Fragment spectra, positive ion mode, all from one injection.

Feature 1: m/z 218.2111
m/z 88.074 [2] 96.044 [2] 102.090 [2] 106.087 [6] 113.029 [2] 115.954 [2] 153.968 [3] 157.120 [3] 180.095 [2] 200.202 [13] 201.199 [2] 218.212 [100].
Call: Ion formula C12H28NO2+; adduct and structure open. A better scan would help confirm this. Elutes at 3.5 min.

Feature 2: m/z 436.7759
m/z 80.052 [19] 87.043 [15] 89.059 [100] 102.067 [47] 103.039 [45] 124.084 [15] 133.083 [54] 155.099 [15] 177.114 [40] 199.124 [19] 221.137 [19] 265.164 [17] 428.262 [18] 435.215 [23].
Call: Low-mass fragments fit 103.039 C4H7O3+, 89.059 C4H9O2+, 87.043 C4H7O2+. Commonly read as 89.059 (polyethylene glycol unit), though other structures fit. No confident formula. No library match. Elutes at 3.5 min.

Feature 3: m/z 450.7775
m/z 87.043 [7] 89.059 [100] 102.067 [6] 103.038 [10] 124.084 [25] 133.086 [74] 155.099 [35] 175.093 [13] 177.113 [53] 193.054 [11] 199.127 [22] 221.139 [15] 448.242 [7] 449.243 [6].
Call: Low-mass fragments fit 133.086 C6H13O3+, 103.038 C4H7O3+, 89.059 C4H9O2+. Commonly read as 133.086 (polyethylene glycol unit), 89.059 (polyethylene glycol unit), though other structures fit. No confident formula. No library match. Elutes at 3.5 min.

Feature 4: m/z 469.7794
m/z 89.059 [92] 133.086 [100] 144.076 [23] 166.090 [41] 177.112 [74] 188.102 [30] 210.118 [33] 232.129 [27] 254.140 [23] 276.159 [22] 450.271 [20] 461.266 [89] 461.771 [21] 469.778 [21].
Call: Low-mass fragments fit 144.076 C5H10N3O2+, 133.086 C6H13O3+, 89.059 C4H9O2+. Commonly read as 133.086 (polyethylene glycol unit), 89.059 (polyethylene glycol unit), though other structures fit. No confident formula. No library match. Elutes at 3.5 min.

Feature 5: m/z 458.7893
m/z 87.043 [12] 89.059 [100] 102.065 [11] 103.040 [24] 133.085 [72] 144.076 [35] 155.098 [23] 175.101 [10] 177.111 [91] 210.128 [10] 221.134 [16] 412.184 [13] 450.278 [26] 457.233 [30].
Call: Low-mass fragments fit 144.076 C5H10N3O2+, 89.059 C4H9O2+, 87.043 C4H7O2+. Commonly read as 89.059 (polyethylene glycol unit), though other structures fit. No confident formula. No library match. Elutes at 3.5 min.

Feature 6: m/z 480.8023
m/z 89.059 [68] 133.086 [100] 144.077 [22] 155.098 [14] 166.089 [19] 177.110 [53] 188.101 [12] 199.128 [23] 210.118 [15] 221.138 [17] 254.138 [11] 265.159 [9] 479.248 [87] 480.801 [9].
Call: Low-mass fragments fit 144.077 C5H10N3O2+, 133.086 C6H13O3+, 89.059 C4H9O2+. Commonly read as 133.086 (polyethylene glycol unit), 89.059 (polyethylene glycol unit), though other structures fit. No confident formula. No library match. Elutes at 3.5 min.

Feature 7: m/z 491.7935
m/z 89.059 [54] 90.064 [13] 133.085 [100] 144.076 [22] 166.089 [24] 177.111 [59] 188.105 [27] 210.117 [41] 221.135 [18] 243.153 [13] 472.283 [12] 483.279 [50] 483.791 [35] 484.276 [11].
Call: Low-mass fragments fit 144.076 C5H10N3O2+, 89.059 C4H9O2+. Commonly read as 89.059 (polyethylene glycol unit), though other structures fit. No confident formula. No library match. Elutes at 3.5 min.

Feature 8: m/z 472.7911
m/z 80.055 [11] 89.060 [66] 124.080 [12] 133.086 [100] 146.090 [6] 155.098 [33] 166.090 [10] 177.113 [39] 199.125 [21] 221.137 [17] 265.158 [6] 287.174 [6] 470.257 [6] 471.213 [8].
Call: Low-mass fragments fit 133.086 C6H13O3+, 89.060 C4H9O2+. Commonly read as 133.086 (polyethylene glycol unit), 89.060 (polyethylene glycol unit), though other structures fit. No confident formula. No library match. Elutes at 3.5 min.

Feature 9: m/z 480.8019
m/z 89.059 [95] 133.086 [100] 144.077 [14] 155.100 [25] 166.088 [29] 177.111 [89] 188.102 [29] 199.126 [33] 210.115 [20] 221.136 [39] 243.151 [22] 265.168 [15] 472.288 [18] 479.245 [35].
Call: Low-mass fragments fit 133.086 C6H13O3+, 89.059 C4H9O2+. Commonly read as 133.086 (polyethylene glycol unit), 89.059 (polyethylene glycol unit), though other structures fit. No confident formula. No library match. Elutes at 3.5 min.

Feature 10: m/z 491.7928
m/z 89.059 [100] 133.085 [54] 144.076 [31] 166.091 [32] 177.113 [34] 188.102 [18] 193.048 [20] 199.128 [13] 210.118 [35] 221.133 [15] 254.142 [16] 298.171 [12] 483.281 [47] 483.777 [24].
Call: Low-mass fragments fit 144.076 C5H10N3O2+, 89.059 C4H9O2+. Commonly read as 89.059 (polyethylene glycol unit), though other structures fit. No confident formula. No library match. Elutes at 3.5 min.

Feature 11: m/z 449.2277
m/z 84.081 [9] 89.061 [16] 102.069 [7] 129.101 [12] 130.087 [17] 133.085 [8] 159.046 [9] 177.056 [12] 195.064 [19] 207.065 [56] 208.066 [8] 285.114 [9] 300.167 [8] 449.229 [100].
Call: Ion formula probably C23H33N2O7+. (p = 0.66). Elutes at 3.5 min.
Peak formulas, by exact mass: m/z 449.229 C23H33N2O7+ (precursor); m/z 300.167 C14H24N2O5+•; m/z 285.114 C20H15NO+•; m/z 207.065 C11H11O4+; m/z 195.064 C10H11O4+; m/z 133.085 C6H13O3+; m/z 129.101 C6H13N2O+; m/z 84.081 C5H10N+

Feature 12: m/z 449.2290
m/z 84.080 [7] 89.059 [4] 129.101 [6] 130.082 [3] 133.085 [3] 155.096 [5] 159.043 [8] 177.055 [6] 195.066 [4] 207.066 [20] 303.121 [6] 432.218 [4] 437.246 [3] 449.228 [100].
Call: Low-mass fragments fit 89.059 C4H9O2+, 84.080 C5H10N+. Commonly read as 89.059 (polyethylene glycol unit), 84.080 (lysine or pipecolate immonium), though other structures fit. No confident formula. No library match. Elutes at 3.6 min.

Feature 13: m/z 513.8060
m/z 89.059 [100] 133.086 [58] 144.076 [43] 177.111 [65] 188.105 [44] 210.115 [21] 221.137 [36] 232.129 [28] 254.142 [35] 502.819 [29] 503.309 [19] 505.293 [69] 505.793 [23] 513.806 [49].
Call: Low-mass fragments fit 133.086 C6H13O3+, 89.059 C4H9O2+. Commonly read as 133.086 (polyethylene glycol unit), 89.059 (polyethylene glycol unit), though other structures fit. No confident formula. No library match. Elutes at 3.6 min.

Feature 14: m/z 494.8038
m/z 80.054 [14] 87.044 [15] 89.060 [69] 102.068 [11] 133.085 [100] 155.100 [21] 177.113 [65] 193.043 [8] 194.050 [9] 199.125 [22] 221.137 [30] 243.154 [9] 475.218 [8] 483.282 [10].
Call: Low-mass fragments fit 89.060 C4H9O2+, 87.044 C4H7O2+. Commonly read as 89.060 (polyethylene glycol unit), though other structures fit. No confident formula. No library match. Elutes at 3.6 min.

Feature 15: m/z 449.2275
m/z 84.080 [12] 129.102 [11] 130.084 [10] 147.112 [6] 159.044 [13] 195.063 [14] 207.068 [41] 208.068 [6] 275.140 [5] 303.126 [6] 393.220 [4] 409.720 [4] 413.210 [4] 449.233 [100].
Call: Low-mass fragments fit 147.112 C6H15N2O2+, 129.102 C6H13N2O+, 84.080 C5H10N+. Commonly read as 84.080 (lysine or pipecolate immonium), though other structures fit. No confident formula. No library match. Elutes at 3.6 min.

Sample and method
Species: Homo sapiens
Instrument: maXis impact HD
Study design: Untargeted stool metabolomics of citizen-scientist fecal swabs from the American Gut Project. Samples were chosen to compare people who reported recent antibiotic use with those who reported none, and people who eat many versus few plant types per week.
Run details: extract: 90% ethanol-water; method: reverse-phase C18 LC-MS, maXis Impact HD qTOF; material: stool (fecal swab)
Dataset: American Gut Phase 1 - Metabolomics
